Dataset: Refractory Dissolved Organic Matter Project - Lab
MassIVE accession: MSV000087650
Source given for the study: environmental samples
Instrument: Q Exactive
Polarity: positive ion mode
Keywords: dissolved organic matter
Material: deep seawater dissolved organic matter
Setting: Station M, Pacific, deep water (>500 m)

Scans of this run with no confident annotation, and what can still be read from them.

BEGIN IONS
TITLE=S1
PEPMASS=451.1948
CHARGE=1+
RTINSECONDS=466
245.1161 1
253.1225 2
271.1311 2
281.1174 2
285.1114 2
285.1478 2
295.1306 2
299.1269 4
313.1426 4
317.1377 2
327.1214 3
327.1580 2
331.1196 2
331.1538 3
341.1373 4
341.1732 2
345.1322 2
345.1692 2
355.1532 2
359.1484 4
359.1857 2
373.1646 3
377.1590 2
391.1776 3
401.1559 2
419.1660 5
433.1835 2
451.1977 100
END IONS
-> Neutral losses: H2O to 433.1835, C6H12O6 to 271.1311.

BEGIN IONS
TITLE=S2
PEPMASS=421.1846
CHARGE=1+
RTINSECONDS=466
241.1214 5 C16H17O2+
255.1008 4 C16H15O3+
255.1365 5 C17H19O2+
257.1167 3 C16H17O3+
269.1163 6 C17H17O3+
283.1325 7 C18H19O3+
287.1271 5 C17H19O4+
297.1116 5
301.1072 5 C17H17O5+
301.1435 9 C18H21O4+
311.1277 8 C19H19O4+
311.1637 4 C20H23O3+
315.1231 5
315.1593 7
329.1029 4
329.1385 12 C19H21O5+
329.1749 5 C20H25O4+
339.1227 4 C20H19O5+
343.1540 11 C20H23O5+
343.1909 6
347.1503 5
357.1332 4 C20H21O6+
361.1292 4
361.1653 11
371.1493 7
371.1866 4
389.1578 11 C21H25O7+
421.1847 100 C22H29O8+ precursor
END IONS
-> Likely formula C22H28O8 ([M+H]+, ion C22H29O8+). (p = 0.89)

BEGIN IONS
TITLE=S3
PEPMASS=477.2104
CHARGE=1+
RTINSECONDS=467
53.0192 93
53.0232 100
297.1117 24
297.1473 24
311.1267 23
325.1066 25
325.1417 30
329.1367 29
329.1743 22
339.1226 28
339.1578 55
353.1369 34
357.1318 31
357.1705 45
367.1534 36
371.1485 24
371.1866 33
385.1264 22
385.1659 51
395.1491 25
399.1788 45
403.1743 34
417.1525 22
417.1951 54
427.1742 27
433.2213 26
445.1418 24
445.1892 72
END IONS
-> The ion is C25H33O9+. A better scan would help confirm this.

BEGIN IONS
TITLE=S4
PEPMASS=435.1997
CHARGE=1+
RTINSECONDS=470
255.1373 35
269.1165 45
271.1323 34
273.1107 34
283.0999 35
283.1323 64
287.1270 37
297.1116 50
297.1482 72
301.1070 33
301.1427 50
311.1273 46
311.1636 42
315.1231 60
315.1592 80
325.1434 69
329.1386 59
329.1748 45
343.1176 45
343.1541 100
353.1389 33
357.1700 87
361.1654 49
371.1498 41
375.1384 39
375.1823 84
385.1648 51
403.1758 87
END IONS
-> Neutral losses: C6H12O6 to 255.1373.

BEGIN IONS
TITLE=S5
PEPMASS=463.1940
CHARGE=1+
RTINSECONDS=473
257.1157 1 C16H17O3+
283.1317 1 C18H19O3+
297.1102 1 C18H17O4+
297.1479 1 C19H21O3+
301.1418 1 C18H21O4+
311.1264 2 C19H19O4+
311.1632 1 C20H23O3+
315.1574 1 C19H23O4+
325.1413 2 C20H21O4+
325.1783 1 C21H25O3+
329.1377 1 C19H21O5+
339.1255 1
339.1548 1
343.1164 1 C19H19O6+
343.1524 2 C20H23O5+
353.1364 2 C21H21O5+
357.1339 1
357.1685 1 C21H25O5+
371.1475 2 C21H23O6+
371.1845 1 C22H27O5+
385.1585 1
385.2064 1
389.1589 1 C21H25O7+
403.1756 2
419.2054 2 C23H31O7+
431.1668 4 C23H27O8+
445.1829 1 C24H29O8+
463.1961 100 C24H31O9+ precursor
END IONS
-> Tentative composition C24H31O9+. A better scan would help confirm this. (p = 0.89).
Candidates for C24H30O9 [M+H]+, with the chance of each: CC(=O)OCC12C(=O)C(O)C(C)C3(CC(c4ccoc4)OC3OC(C)=O)C1CCCC21CO1, p=0.16; COC(=O)C1CC(OC(C)=O)C(=O)C2C1(C)CCC1C(=O)OC(C(O)c3ccco3)CC12C, p=0.04; not listed, p=0.80

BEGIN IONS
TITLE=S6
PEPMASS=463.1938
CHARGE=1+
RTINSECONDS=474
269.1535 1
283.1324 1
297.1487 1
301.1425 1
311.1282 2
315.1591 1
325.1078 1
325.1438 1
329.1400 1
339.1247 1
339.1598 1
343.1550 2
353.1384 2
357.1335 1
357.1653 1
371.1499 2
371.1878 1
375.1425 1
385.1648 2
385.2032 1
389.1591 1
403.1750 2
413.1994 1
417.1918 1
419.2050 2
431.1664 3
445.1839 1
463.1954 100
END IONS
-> Tentative composition C24H31O9+. A better scan would help confirm this.

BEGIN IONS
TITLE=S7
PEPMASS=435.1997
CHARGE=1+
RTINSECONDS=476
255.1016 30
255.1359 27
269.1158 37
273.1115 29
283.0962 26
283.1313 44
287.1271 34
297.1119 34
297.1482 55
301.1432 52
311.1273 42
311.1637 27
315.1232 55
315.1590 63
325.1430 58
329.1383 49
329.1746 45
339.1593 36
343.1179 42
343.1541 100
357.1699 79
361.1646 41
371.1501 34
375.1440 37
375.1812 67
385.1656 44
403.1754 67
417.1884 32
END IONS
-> Neutral losses: H2O to 417.1884, C6H12O6 to 255.1359.

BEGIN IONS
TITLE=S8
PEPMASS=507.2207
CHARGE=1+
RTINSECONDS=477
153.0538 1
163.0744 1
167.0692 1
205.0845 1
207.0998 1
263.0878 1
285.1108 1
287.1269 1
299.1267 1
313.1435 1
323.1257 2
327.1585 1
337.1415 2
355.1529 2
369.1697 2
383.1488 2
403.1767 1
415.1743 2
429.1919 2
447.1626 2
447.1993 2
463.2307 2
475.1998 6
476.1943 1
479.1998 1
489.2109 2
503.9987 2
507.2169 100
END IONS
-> Neutral losses: CO2 to 463.2307, C2H4O2 to 447.1993, C6H12O6 to 327.1585. By mass alone: 153.0538 C8H9O3+.

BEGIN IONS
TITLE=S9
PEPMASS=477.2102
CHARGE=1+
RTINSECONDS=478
53.0192 83
53.0232 100
283.1331 32
297.1474 30 C19H21O3+
315.1588 31 C19H23O4+
325.1062 30
325.1425 41 C20H21O4+
329.1380 31 C19H21O5+
339.1219 29
339.1577 67 C21H23O4+
343.1536 38 C20H23O5+
353.1375 40
357.1319 33 C20H21O6+
357.1690 52 C21H25O5+
367.1169 28
367.1539 57 C22H23O5+
371.1473 35 C21H23O6+
381.1701 29
385.1642 53 C22H25O6+
399.1805 42
403.1720 32 C22H27O7+
417.1550 28
417.1962 50
427.1716 29
433.2246 38
445.1435 26
445.1871 82
459.2007 35 C25H31O8+
END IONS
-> Tentative composition C25H33O9+. A better scan would help confirm this. (p = 0.90)

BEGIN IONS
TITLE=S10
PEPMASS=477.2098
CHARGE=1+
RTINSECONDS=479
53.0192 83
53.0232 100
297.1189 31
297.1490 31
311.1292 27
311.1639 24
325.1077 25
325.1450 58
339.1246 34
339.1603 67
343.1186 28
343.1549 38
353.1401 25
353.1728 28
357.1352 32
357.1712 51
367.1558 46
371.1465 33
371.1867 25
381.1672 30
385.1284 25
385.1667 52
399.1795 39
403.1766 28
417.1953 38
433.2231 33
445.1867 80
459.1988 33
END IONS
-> Tentative composition C25H33O9+. A better scan would help confirm this.

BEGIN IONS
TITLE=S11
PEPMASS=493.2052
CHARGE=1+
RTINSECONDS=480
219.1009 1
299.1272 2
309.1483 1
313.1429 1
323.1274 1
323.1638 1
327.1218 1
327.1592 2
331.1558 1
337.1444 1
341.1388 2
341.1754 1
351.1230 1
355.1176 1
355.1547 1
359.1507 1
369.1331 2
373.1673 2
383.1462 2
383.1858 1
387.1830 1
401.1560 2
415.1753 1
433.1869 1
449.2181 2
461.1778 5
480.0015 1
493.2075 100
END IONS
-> Tentative composition C25H33O10+.

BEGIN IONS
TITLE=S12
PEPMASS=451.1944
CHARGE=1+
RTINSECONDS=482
205.0830 10
253.1221 2 C17H17O2+
257.1150 2
271.0960 1 C16H15O4+
271.1319 2 C17H19O3+
278.1111 2
281.1155 2
285.1093 2
285.1477 2 C18H21O3+
299.1268 3 C18H19O4+
313.1424 4 C19H21O4+
317.1359 2 C18H21O5+
327.1216 3
327.1576 2 C20H23O4+
331.1544 3
341.1371 4 C20H21O5+
341.1741 2 C21H25O4+
345.1306 2 C19H21O6+
345.1718 2
359.1482 4 C20H23O6+
359.1852 2 C21H27O5+
373.1644 3 C21H25O6+
377.1599 2
387.1429 1 C21H23O7+
391.1772 3
401.1566 2 C22H25O7+
419.1689 3 C22H27O8+
451.1948 100 C23H31O9+ precursor
END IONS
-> Likely formula C23H30O9 ([M+H]+, ion C23H31O9+). (p = 0.78)

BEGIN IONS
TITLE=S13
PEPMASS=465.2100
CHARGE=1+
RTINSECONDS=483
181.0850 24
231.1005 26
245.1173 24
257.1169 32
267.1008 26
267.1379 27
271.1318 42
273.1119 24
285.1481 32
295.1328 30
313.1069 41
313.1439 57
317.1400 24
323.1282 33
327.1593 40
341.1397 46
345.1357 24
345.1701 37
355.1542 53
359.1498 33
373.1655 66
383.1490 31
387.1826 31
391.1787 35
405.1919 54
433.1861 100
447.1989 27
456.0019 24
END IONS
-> Neutral losses: H2O to 447.1989.

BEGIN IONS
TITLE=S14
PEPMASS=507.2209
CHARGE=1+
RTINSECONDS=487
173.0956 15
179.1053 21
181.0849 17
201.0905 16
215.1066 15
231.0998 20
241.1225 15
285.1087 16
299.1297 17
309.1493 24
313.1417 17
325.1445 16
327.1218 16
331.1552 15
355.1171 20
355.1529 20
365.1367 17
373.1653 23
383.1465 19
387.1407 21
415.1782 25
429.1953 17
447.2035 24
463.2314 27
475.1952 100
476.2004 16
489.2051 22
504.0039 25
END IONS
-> Neutral losses: CH4O to 475.1952, CO2 to 463.2314.

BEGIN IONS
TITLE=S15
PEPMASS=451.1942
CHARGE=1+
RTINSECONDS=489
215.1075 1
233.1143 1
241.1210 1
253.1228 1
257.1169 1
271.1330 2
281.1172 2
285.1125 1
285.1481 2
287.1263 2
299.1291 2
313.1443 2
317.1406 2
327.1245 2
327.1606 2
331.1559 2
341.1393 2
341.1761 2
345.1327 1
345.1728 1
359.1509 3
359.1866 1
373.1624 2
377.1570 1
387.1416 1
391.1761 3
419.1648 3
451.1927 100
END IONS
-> Likely formula C23H30O9 ([M+H]+, ion C23H31O9+).
